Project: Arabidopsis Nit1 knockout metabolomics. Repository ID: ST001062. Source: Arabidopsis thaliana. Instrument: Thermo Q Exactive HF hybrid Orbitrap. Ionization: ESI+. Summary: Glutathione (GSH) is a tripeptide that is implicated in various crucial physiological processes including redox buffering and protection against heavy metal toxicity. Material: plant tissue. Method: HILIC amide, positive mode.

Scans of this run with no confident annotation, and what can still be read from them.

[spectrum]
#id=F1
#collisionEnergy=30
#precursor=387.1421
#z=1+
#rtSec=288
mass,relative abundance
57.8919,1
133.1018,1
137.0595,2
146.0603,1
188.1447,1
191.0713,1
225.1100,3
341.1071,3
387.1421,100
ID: The ion is C16H28KO8+. Another ion of the same compound would help confirm this.

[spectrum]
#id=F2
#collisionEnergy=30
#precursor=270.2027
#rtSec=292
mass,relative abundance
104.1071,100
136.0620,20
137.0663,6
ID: Low-mass fragments fit 104.1071 C5H14NO+. Often a marker: 104.1071 (choline); isomers are possible.

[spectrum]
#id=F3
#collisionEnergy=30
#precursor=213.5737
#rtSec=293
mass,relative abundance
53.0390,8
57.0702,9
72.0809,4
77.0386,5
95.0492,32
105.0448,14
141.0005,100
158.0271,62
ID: No confident match or formula.

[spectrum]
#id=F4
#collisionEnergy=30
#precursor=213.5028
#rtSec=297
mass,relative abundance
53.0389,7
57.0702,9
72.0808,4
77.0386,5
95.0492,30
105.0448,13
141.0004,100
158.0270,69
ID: No confident match or formula.

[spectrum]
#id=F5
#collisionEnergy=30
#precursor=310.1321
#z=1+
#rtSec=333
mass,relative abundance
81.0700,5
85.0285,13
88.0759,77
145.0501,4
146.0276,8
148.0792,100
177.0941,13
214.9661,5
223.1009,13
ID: Candidate ion formulas, none certain: C12H24NO6S+ (score 0.80, explains 79%). If right, neutral C12H23NO6S, [M+H]+. Under C12H24NO6S+: fragments: 223.1009 C9H19O4S+, 177.0941 C8H17O2S+, 148.0792 C6H14NOS+, 146.0276 C5H8NO2S+, 145.0501 C6H9O4+, 88.0759 C4H10NO+, 85.0285 C4H5O2+, 81.0700 C6H9+. Losses from the precursor: C6H10O5 to 148.0792.

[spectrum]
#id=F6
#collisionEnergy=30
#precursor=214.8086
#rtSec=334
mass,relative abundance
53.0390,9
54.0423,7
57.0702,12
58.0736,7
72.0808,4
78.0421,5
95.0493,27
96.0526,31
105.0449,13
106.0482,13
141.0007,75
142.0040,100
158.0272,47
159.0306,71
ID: Unknown.

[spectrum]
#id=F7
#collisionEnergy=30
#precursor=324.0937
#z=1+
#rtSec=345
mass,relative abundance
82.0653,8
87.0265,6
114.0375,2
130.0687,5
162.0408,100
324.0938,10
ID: Ion formula probably C12H22NO5S2+.
Fragment ions: 324.0938 = C12H22NO5S2+ precursor; 162.0408 = C6H12NS2+ (loss of C6H10O5); 130.0687 = C6H12NS+ (loss of C6H10O5S); 87.0265 = C4H7S+; 82.0653 = C5H8N+

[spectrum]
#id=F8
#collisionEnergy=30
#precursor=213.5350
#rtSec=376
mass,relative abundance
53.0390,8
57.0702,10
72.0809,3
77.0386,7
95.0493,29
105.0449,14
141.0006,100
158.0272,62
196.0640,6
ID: Unknown. The spectrum may be mixed.

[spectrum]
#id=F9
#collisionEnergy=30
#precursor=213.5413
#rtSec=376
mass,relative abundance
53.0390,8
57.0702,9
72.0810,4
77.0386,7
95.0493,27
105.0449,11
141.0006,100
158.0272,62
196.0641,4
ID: No confident match or formula.

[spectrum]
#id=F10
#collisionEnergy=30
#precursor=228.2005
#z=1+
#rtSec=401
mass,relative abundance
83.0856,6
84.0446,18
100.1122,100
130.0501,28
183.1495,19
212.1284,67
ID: Unknown.

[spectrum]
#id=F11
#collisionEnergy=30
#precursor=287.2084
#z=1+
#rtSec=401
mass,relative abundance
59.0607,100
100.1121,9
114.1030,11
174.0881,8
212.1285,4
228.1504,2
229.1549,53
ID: Candidate ion formulas, none certain: C13H27N4O3+ (score 0.40, explains 71%). Low-mass fragments fit 114.1030 C5H12N3+, 100.1121 C6H14N+, 59.0607 C2H7N2+.

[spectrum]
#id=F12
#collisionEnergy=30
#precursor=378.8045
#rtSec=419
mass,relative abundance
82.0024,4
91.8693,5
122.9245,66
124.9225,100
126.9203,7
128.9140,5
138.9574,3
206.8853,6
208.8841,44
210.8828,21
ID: Likely inorganic or metal-containing ion.

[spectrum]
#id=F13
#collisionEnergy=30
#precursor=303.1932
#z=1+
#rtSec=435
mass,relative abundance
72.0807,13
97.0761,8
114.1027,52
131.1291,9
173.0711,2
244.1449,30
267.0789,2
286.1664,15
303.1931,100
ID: Likely formula C15H22N6O ([M+H]+, ion C15H23N6O+).
Fragment ions: 303.1931 = C15H23N6O+ precursor; 286.1664 = C15H20N5O+ (loss of NH3); 244.1449 = C14H18N3O+ (loss of CH5N3); 173.0711 = C10H9N2O+ (loss of C5H14N4); 131.1291 = C5H15N4+ (loss of C10H8N2O); 114.1027 = C5H12N3+ (loss of C10H11N3O); 97.0761 = C5H9N2+; 72.0807 = C4H10N+

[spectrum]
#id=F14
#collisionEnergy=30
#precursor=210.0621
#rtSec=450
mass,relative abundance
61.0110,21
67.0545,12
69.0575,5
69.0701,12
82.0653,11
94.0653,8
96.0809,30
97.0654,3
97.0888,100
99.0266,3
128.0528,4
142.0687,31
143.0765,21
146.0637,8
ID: Candidate ion formulas, none certain: C7H16NO2S2+ (score 0.72, explains 97%). If right, neutral C7H15NO2S2, [M+H]+. Under C7H16NO2S2+: fragments: 146.0637 C6H12NOS+, 142.0687 C7H12NS+, 128.0528 C6H10NS+, 96.0809 C6H10N+, 94.0653 C6H8N+, 82.0653 C5H8N+, 69.0701 C5H9+, 67.0545 C5H7+, 61.0110 C2H5S+.

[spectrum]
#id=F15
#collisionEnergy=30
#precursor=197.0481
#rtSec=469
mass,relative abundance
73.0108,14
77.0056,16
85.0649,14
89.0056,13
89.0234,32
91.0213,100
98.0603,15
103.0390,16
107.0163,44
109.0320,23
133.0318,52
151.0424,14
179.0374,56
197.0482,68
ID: Likely formula C6H12O5S ([M+H]+, ion C6H13O5S+). The spectrum may be mixed.
Possible structures for C6H12O5S [M+H]+ (probability): O=C(O)C(O)CSCC(O)CO (in silico) 0.17; not listed 0.83
Fragment ions: 197.0482 = C6H13O5S+ precursor; 179.0374 = C6H11O4S+ (loss of H2O); 151.0424 = C5H11O3S+ (loss of CH2O2); 133.0318 = C5H9O2S+ (loss of CH2O2 + H2O); 109.0320 = C3H9O2S+ (loss of C3H4O3); 107.0163 = C3H7O2S+ (loss of C3H6O3); 103.0390 = C4H7O3+ (loss of C2H6O2S); 91.0213 = C3H7OS+ (loss of C3H6O4); 89.0234 = C3H5O3+ (loss of C3H8O2S); 89.0056 = C3H5OS+ (loss of C3H8O4); 85.0649 = C5H9O+ (loss of CH4O4S); 77.0056 = C2H5OS+ (loss of C4H8O4); 73.0108 = C3H5S+ (loss of C3H8O5)
